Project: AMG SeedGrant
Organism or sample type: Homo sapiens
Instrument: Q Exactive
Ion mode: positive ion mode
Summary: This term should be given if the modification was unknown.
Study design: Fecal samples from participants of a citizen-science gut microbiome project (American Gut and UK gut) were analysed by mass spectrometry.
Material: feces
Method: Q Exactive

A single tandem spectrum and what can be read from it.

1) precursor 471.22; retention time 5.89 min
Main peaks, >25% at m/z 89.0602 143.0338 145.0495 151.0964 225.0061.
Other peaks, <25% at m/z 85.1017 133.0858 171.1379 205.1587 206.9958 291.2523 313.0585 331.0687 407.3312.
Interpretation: Fragments with one fitting formula: 171.1379 C10H19O2+, 145.0495 C6H9O4+, 133.0858 C6H13O3+, 89.0602 C4H9O2+, 85.1017 C6H13+.
